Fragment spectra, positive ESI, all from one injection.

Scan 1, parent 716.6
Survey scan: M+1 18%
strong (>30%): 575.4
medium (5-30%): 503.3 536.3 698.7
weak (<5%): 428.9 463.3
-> Ion formula probably C40H79NO7P+. This scan alone may not settle the call. Observed at 54.8 min. CE 35.

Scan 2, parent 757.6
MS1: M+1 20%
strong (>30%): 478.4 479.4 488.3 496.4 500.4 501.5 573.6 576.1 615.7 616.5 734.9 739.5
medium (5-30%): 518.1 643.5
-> Ion formula probably C42H79NO8P+. The selected precursor is its M+1 isotope peak. Observed at 43.7 min. CE 35.

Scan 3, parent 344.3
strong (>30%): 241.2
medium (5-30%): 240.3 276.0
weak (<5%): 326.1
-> Ion formula probably C19H39N2O3+. The selected precursor is its M+1 isotope peak. Observed at 30.9 min. CE 35.

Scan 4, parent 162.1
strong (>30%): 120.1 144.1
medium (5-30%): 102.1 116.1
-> Ion formula probably C6H12NO4+. This scan alone may not settle the call. Observed at 10.7 min. CE 35.

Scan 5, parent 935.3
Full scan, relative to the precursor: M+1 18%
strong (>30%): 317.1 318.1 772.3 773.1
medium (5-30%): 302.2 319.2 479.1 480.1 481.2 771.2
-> Ion formula probably C43H49O23+. The selected precursor is its M+2 isotope peak. Observed at 19.2 min. CE 35.

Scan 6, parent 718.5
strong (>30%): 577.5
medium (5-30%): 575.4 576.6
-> Likely formula C39H76NO8P ([M+H]+, ion C39H77NO8P+). Likely class: Glycerophospholipids. Observed at 36.9 min. CE 35.

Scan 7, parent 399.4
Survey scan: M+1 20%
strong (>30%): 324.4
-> Ion formula probably C24H51N2O2+. This scan alone may not settle the call. Observed at 37.4 min. CE 35.

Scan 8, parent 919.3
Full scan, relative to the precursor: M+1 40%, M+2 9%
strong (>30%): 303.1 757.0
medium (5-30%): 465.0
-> Ion formula probably C42H47O23+. This scan alone may not settle the call. Observed at 18.5 min. CE 35.

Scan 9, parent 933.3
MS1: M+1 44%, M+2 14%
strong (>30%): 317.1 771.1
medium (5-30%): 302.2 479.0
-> Ion formula probably C43H49O23+. This scan alone may not settle the call. Observed at 19.2 min. CE 35.

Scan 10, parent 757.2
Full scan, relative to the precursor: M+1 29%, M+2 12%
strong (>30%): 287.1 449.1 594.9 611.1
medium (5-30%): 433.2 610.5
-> Composition C33H41O20+; not identified further. This scan alone may not settle the call. Observed at 17.2 min. CE 35.

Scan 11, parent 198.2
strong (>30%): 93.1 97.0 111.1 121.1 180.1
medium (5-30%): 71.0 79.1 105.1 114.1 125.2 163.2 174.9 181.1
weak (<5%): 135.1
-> Ion formula probably C12H24NO+. Observed at 9.8 min. CE 35.

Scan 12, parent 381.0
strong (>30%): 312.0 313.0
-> Reads as inorganic or metal-containing ion. This scan alone may not settle the call. Observed at 32.5 min. CE 35.

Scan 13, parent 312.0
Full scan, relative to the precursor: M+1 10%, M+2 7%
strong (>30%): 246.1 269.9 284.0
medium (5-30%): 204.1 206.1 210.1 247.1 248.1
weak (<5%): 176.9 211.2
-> Reads as inorganic or metal-containing ion. This scan alone may not settle the call. Observed at 56.2 min. CE 35.

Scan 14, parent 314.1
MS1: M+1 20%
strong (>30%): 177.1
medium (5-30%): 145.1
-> Ion formula probably C18H20NO4+. This scan alone may not settle the call. Observed at 26.3 min. CE 35.

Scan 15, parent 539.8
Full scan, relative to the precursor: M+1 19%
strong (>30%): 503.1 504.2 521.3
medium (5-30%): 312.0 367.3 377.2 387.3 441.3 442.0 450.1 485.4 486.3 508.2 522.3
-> Reads as multiply charged ion. Another ion of the same compound would help confirm this. Observed at 20.5 min. CE 35.

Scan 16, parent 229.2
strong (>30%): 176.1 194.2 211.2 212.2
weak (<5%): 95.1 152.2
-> Ion formula probably C13H26NO2+. The selected precursor is its M+1 isotope peak. Observed at 33.0 min. CE 35.

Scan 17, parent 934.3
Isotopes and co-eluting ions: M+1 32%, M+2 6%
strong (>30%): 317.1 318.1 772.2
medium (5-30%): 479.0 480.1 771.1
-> Tentatively Petunidin-3-coumaroyl rutinoside-5-glucoside, COc1cc(-c2[o+]c3cc(O)cc(OC4OC(CO)C(O)C(O)C4O)c3cc2OC2OC(COC3OC(C)C(OC(=O)C=Cc4ccc(O)cc4)C(O)C3O)C(O)C(O)C2O)cc(O)c1O or a related isomer (C43H49O23, [M]+). The selected precursor is its M+1 isotope peak. Observed at 19.2 min. CE 35.

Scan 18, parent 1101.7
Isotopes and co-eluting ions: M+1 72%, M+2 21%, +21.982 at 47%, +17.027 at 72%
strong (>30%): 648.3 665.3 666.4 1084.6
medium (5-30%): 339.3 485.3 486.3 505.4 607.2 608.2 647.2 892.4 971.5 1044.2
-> Tentatively Aureobasidin A, CCC(C)C1NC(=O)C2CCCN2C(=O)C(Cc2ccccc2)N(C)C(=O)C(Cc2ccccc2)NC(=O)C(C(C)C)N(C)C(=O)C(C(C)CC)OC(=O)C(C(C)(C)O)N(C)C(=O)C(CC(C)C)NC(=O)C(C(C)C)N(C)C1=O or a related isomer (C60H92N8O11, [M+H]+). Observed at 26.1 min. CE 35.
Possible structures for C60H92N8O11 [M+H]+ (probability): 56% Aureobasidin A, CCC(C)C1NC(=O)C2CCCN2C(=O)C(Cc2ccccc2)N(C)C(=O)C(Cc2ccccc2)NC(=O)C(C(C)C)N(C)C(=O)C(C(C)CC)OC(=O)C(C(C)(C)O)N(C)C(=O)C(CC(C)C)NC(=O)C(C(C)C)N(C)C1=O; 44% not listed

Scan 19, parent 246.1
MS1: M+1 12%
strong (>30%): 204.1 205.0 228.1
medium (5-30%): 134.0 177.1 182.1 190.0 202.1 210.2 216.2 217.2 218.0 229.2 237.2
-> Ion formula probably C13H16N3O2+. This scan alone may not settle the call. Observed at 16.4 min. CE 35.

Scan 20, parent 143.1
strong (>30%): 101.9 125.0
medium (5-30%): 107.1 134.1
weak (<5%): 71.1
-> Ion formula probably C7H15N2O+. This scan alone may not settle the call. Observed at 26.0 min. CE 35.

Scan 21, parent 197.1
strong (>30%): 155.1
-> Ion formula probably C10H13O4+. This scan alone may not settle the call. Observed at 24.0 min. CE 35.

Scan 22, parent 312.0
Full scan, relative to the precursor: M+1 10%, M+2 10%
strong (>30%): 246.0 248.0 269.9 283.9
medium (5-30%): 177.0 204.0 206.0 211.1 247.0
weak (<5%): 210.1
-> Reads as metal adduct ion. This scan alone may not settle the call. Observed at 56.9 min. CE 35.

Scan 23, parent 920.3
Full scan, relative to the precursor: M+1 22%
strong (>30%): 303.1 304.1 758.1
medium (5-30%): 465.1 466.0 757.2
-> Ion formula probably C42H47O23+. The selected precursor is its M+1 isotope peak. Observed at 18.5 min. CE 35.

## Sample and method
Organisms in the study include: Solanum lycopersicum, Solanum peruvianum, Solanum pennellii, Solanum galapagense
Mass spectrometer: LTQ-FT (Thermo Fisher Scientific)
Run details: tissue: fruit; organism: Solanum peruvianum; cultivar: LA0372
Title: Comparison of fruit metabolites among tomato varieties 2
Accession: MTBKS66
